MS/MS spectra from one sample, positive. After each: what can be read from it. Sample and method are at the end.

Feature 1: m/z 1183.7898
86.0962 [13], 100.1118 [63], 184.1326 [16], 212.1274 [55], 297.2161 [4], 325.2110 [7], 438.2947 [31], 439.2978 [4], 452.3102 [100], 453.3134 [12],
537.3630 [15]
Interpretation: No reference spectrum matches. No formula scored well. Small ions: 100.1118 C6H14N+, 86.0962 C5H12N+. Elutes at 276 s.

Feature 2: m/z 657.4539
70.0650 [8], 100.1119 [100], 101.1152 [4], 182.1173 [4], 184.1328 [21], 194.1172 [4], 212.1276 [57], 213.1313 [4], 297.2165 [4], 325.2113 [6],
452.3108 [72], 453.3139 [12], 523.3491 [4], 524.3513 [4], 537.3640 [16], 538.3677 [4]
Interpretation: Best ion formula, uncertain: C32H61N6O8+. This scan alone may not settle the call. Elutes at 273 s.
Assigned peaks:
  m/z 70.0650 C4H8N+
  m/z 100.1119 C6H14N+
  m/z 182.1173 C10H16NO2+
  m/z 184.1328 C10H18NO2+
  m/z 194.1172 C11H16NO2+
  m/z 212.1276 C11H18NO3+
  m/z 297.2165 C16H29N2O3+
  m/z 325.2113 C17H29N2O4+
  m/z 452.3108 C24H42N3O5+
  m/z 537.3640 C28H49N4O6+ loss of C4H12N2O2

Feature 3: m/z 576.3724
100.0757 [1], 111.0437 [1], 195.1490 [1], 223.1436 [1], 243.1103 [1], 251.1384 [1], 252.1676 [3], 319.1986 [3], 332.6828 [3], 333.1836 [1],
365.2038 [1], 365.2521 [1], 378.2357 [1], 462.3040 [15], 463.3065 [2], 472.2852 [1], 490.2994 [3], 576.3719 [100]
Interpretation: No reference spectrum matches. No formula scored well. Small ions: 111.0437 C6H7O2+, 100.0757 C5H10NO+. Elutes at 273 s.

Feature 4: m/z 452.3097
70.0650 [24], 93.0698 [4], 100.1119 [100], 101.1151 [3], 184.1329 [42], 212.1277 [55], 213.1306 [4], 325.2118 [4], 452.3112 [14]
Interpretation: Likely formula C24H41N3O5 ([M+H]+, ion C24H42N3O5+). Likely class: Peptidomimetics. Elutes at 260 s.
Assigned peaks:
  m/z 70.0650 C4H8N+
  m/z 100.1119 C6H14N+
  m/z 184.1329 C10H18NO2+
  m/z 212.1277 C11H18NO3+
  m/z 452.3112 precursor

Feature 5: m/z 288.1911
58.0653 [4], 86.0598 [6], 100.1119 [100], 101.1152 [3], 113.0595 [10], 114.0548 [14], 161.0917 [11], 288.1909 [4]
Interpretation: Likely formula C13H25N3O4 ([M+H]+, ion C13H26N3O4+). Likely class: Carboxylic acids and derivatives. Elutes at 274 s.
Assigned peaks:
  m/z 86.0598 C4H8NO+
  m/z 100.1119 C6H14N+ loss of C7H12N2O4
  m/z 113.0595 C6H9O2+ loss of C7H17N3O2
  m/z 114.0548 C5H8NO2+ loss of C8H18N2O2
  m/z 161.0917 C6H13N2O3+ loss of C7H13NO
  m/z 288.1909 precursor

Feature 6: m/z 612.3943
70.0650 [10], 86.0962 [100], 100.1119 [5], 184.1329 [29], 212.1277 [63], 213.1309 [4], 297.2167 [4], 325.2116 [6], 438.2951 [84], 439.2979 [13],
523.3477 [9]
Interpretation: Likely formula C30H53N5O8 ([M+H]+, ion C30H54N5O8+). Elutes at 264 s.
Assigned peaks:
  m/z 70.0650 C4H8N+
  m/z 86.0962 C5H12N+
  m/z 100.1119 C6H14N+
  m/z 184.1329 C10H18NO2+
  m/z 212.1277 C11H18NO3+
  m/z 297.2167 C16H29N2O3+
  m/z 325.2116 C17H29N2O4+
  m/z 438.2951 C23H40N3O5+ loss of C7H14N2O3
  m/z 523.3477 C27H47N4O6+ loss of C3H7NO2

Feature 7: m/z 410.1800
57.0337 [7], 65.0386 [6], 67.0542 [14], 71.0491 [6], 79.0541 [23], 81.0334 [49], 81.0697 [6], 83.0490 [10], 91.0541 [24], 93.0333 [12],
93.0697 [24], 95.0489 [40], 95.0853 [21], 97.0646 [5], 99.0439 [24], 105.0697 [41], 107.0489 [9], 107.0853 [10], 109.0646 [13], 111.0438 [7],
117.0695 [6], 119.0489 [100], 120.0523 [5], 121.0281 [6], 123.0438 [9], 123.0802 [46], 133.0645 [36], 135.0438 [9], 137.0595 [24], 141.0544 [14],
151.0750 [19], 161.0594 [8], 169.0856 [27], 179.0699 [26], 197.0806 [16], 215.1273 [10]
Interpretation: Best ion formula, uncertain: C20H28NO8+. Elutes at 268 s.
Assigned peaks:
  m/z 57.0337 C3H5O+
  m/z 65.0386 C5H5+
  m/z 67.0542 C5H7+
  m/z 71.0491 C4H7O+
  m/z 79.0541 C6H7+
  m/z 81.0334 C5H5O+
  m/z 81.0697 C6H9+
  m/z 83.0490 C5H7O+
  m/z 91.0541 C7H7+
  m/z 93.0333 C6H5O+
  m/z 93.0697 C7H9+
  m/z 95.0489 C6H7O+
  m/z 95.0853 C7H11+
  m/z 97.0646 C6H9O+
  m/z 99.0439 C5H7O2+
  m/z 105.0697 C8H9+
  m/z 107.0489 C7H7O+
  m/z 107.0853 C8H11+
  m/z 109.0646 C7H9O+
  m/z 111.0438 C6H7O2+
  m/z 117.0695 C9H9+
  m/z 119.0489 C8H7O+
  m/z 121.0281 C7H5O2+
  m/z 123.0438 C7H7O2+
  m/z 123.0802 C8H11O+
  m/z 133.0645 C9H9O+
  m/z 135.0438 C8H7O2+
  m/z 137.0595 C8H9O2+
  m/z 141.0544 C7H9O3+
  m/z 151.0750 C9H11O2+
  m/z 161.0594 C10H9O2+
  m/z 169.0856 C9H13O3+
  m/z 179.0699 C10H11O3+
  m/z 197.0806 C10H13O4+
  m/z 215.1273 C11H19O4+ loss of C9H9NO4
Candidates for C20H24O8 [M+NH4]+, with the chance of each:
  Vermiculine, CC(=O)CC1CCC(=O)C=CC(=O)OC(CC(C)=O)CCC(=O)C=CC(=O)O1: 0.21
  Vermiculinic acid, CC(=O)C=CCCC(=O)C=CC(=O)OC(CCC(=O)C=CC(=O)O)CC(C)=O: 0.13
  other: 0.66

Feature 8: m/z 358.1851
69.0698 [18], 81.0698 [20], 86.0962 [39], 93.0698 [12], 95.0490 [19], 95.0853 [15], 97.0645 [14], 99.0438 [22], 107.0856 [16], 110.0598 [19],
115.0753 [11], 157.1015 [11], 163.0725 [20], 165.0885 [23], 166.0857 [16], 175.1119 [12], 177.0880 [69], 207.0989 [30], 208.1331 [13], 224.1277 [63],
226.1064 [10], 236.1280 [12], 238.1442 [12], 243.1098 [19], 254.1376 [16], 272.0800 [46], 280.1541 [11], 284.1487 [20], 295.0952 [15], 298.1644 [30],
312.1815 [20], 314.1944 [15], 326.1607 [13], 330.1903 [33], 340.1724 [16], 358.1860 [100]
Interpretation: Ion formula C17H28NO7+; adduct and structure open. This scan alone may not settle the call. Elutes at 257 s.
Assigned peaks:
  m/z 69.0698 C5H9+
  m/z 81.0698 C6H9+
  m/z 86.0962 C5H12N+
  m/z 93.0698 C7H9+
  m/z 95.0490 C6H7O+
  m/z 95.0853 C7H11+
  m/z 97.0645 C6H9O+
  m/z 99.0438 C5H7O2+
  m/z 107.0856 C8H11+
  m/z 110.0598 C6H8NO+
  m/z 115.0753 C6H11O2+
  m/z 157.1015 C12H13+
  m/z 166.0857 C9H12NO2+ loss of C8H16O5
  m/z 175.1119 C12H15O+ loss of C5H13NO6
  m/z 208.1331 C12H18NO2+ loss of C5H10O5
  m/z 224.1277 C12H18NO3+ loss of C5H10O4
  m/z 226.1064 C11H16NO4+ loss of C6H12O3
  m/z 236.1280 C13H18NO3+ loss of C4H10O4
  m/z 238.1442 C13H20NO3+ loss of C4H8O4
  m/z 243.1098 C11H17NO5+•
  m/z 254.1376 C13H20NO4+ loss of C4H8O3
  m/z 280.1541 C15H22NO4+ loss of C2H6O3
  m/z 284.1487 C14H22NO5+ loss of C3H6O2
  m/z 298.1644 C15H24NO5+ loss of C2H4O2
  m/z 314.1944 C16H28NO5+ loss of CO2
  m/z 330.1903 C16H28NO6+ loss of CO
  m/z 358.1860 precursor

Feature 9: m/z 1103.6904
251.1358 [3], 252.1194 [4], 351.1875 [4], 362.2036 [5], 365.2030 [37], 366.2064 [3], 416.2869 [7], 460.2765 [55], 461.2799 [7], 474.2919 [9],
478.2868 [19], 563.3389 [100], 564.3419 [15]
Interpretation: Best ion formula, uncertain: C54H96N8NaO14+. Much of the strong signal is not assigned to this ion. Elutes at 277 s.

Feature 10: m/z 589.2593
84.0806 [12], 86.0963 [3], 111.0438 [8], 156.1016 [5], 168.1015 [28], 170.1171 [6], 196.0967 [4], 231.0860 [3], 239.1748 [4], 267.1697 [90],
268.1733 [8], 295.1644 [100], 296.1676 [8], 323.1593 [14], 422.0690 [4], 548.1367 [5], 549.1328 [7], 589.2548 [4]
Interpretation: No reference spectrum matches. No formula scored well. Small ions: 170.1171 C9H16NO2+, 111.0438 C6H7O2+, 84.0806 C5H10N+. Elutes at 266 s.

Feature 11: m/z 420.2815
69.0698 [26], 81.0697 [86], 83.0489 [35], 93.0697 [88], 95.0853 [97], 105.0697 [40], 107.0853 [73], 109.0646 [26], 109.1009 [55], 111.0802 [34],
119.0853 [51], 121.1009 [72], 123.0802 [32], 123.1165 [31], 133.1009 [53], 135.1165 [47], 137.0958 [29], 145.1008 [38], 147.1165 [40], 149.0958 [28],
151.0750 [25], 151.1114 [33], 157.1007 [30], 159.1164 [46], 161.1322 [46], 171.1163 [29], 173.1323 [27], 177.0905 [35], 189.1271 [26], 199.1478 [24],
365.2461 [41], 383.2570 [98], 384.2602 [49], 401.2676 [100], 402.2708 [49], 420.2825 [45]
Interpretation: Best ion formula, uncertain: C25H39O5+. The selected precursor is its M+1 isotope peak. Elutes at 265 s.

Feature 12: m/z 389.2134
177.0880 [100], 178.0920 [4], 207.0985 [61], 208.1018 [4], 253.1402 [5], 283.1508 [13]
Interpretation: Likely formula C15H28N6O6 ([M+H]+, ion C15H29N6O6+). Elutes at 272 s.
Assigned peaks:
  m/z 177.0880 C7H9N6+
  m/z 207.0985 C8H11N6O+ loss of C7H18O5
  m/z 253.1402 C10H17N6O2+ loss of C5H12O4
  m/z 283.1508 C11H19N6O3+ loss of C4H10O3
Candidates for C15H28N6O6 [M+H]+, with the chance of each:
  COCN(COC)c1nc(N(COC)COC)nc(N2COC(C)OC2)n1: 0.10
  COCN(COC)c1nc(N(COC)COC)nc(N(COC)C(C)=O)n1 (in silico): 0.03
  other: 0.87

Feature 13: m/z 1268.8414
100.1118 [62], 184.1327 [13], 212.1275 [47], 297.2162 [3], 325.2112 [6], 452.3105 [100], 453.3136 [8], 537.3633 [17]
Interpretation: Likely formula C31H55N5O8 ([2M+NH4]+, ion C62H114N11O16+). Another ion of the same compound would help confirm this. Elutes at 276 s.
Assigned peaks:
  m/z 100.1118 C6H14N+
  m/z 184.1327 C10H18NO2+
  m/z 212.1275 C11H18NO3+
  m/z 325.2112 C17H29N2O4+

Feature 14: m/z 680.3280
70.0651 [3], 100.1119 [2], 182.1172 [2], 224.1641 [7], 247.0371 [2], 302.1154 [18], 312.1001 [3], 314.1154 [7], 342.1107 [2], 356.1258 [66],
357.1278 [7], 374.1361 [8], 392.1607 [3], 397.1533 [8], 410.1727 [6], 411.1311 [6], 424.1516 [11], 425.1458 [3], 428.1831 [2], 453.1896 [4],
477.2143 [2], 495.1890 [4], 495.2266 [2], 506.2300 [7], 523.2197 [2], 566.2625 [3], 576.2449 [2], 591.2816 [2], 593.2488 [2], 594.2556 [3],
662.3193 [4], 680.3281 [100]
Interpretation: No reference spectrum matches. No formula scored well. Elutes at 275 s.

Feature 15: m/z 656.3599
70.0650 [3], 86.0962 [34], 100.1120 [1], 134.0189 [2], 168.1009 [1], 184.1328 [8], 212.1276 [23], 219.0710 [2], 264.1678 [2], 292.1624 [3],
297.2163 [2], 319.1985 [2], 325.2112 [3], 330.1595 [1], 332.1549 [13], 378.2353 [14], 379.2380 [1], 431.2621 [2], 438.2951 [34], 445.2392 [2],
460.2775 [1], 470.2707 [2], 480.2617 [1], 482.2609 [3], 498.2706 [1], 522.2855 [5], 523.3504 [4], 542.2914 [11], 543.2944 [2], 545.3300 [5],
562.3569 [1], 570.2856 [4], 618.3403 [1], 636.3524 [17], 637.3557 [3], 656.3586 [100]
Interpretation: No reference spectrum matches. No formula scored well. Mass differences fit HF to 636.3524. Small ions: 86.0962 C5H12N+, 70.0650 C4H8N+. Often a marker: 86.0962 (leucine or isoleucine immonium); isomers are possible. Elutes at 263 s.

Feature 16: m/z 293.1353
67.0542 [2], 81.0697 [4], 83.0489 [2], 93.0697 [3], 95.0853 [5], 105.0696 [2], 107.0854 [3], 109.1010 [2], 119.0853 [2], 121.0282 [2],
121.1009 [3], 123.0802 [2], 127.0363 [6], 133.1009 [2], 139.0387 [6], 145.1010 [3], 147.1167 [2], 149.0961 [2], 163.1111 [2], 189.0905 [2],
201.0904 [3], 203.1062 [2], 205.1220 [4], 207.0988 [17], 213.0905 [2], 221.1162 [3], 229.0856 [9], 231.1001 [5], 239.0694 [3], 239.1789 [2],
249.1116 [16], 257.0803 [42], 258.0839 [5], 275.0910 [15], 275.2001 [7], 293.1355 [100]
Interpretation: Best ion formula, uncertain: C14H22NaO5+. Another ion of the same compound would help confirm this. Elutes at 265 s.

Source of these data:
Species: Alternaria
Acquired on: Q Exactive
Preparation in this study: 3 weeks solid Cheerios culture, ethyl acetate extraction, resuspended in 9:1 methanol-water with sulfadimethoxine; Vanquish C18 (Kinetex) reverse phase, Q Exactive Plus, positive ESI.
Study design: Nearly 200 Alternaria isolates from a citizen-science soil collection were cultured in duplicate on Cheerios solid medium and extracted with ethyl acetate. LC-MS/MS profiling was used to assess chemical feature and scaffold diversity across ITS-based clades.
Extract: ethyl acetate
Method: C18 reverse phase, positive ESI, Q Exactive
Time: 3 weeks
Material: fungal culture extract
Dataset: Chemical and Genetic Fungal Diversity
Tags: LCMS, ALTERNARIA
